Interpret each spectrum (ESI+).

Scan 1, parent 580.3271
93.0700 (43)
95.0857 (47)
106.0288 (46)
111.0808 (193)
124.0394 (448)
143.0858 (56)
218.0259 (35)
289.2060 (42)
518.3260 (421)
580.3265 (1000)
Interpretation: Small ions: 143.0858 C11H11+, 124.0394 C6H6NO2+, 111.0808 C7H11O+, 95.0857 C7H11+, 93.0700 C7H9+.

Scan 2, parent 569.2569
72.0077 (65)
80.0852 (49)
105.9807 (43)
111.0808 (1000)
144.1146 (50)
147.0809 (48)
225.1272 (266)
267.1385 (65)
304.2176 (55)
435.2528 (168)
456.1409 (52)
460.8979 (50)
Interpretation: Small ions: 111.0808 C7H11O+, 72.0077 C2H2NO2+.

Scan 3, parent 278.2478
67.0551 (750) C5H7+
69.0705 (128) C5H9+
79.0548 (190) C6H7+
81.0706 (1000) C6H9+
93.0705 (220) C7H9+
95.0861 (909) C7H11+
107.0860 (339) C8H11+
109.1018 (515) C8H13+
119.0859 (124) C9H11+
121.1017 (320) C9H13+
123.1171 (237) C9H15+
131.0859 (137) C10H11+
133.1016 (129) C10H13+
137.1326 (150) C10H17+
147.1171 (234) C11H15+
149.1329 (214) C11H17+
159.1167 (198)
161.1326 (165) C12H17+
163.1480 (228) C12H19+
243.2111 (359) C18H27+ loss of H2O + NH3
261.2216 (688) C18H29O+ loss of NH3
278.2487 (474) C18H32NO+ (precursor)
Interpretation: Likely the lipid FA 18:3 amide (C18H31NO, [M+H]+). Estimated probability 0.73.

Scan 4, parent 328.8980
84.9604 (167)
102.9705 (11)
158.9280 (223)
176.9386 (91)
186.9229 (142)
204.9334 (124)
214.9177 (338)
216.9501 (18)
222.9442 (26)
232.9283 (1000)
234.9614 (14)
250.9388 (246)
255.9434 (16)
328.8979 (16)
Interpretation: Likely inorganic or metal-containing ion. Estimated probability 0.80.

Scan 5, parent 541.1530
136.1351 (39)
195.7877 (37)
203.0519 (39)
256.1783 (39)
268.1098 (37)
315.1271 (33)
347.0949 (812) C12H20NaO10+
354.2687 (34)
541.1534 (1000) C22H30NaO14+ (precursor)
Interpretation: Best ion formula, uncertain: C22H30NaO14+. Estimated probability 0.71.
Candidates for C22H30O14 [M+Na]+, with the chance of each: 0.12 6'-O-beta-D-Glucosylgentiopicroside, C=CC1C2=CCOC(=O)C2=COC1OC1OC(COC2OC(CO)C(O)C(O)C2O)C(O)C(O)C1O; 0.06 COc1cc(C=CC(=O)O)ccc1OC1OC(CO)C(OC2OC(CO)C(O)C(O)C2O)C(O)C1O; 0.04 4'-O-Glucopyranosylgentiopicroside, C=CC1C2=CCOC(=O)C2=COC1OC1OC(CO)C(OC2OC(CO)C(O)C(O)C2O)C(O)C1O; 0.78 something else

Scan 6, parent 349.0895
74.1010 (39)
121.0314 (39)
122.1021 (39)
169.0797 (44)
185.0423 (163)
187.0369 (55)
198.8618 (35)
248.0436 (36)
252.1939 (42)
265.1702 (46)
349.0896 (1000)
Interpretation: Likely formula C15H18O8 ([M+Na]+, ion C15H18NaO8+).

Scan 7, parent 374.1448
81.1083 (13)
85.0291 (94) C4H5O2+
97.0292 (30)
127.0392 (28)
145.0285 (213) C9H5O2+
145.0498 (27)
177.0547 (1000) C10H9O3+
177.0777 (18)
180.0867 (38)
195.0653 (599) C10H11O4+
Interpretation: [M+NH4]+ of C16H20O9; a weak lead is COc1cc(C=CC(=O)O)ccc1OC1OC(CO)C(O)C(O)C1O or something close to it. Estimated probability 0.61.
Candidates for C16H20O9 [M+NH4]+, with the chance of each: 0.61 COc1cc(C=CC(=O)O)ccc1OC1OC(CO)C(O)C(O)C1O; 0.12 Feruloyl Hexoside, COc1cc(C=CC(=O)OC2OC(CO)C(O)C(O)C2O)ccc1O; 0.27 something else

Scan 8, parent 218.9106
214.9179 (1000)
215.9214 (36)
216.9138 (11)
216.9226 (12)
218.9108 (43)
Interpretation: Likely inorganic or metal-containing ion. Estimated probability 0.80.
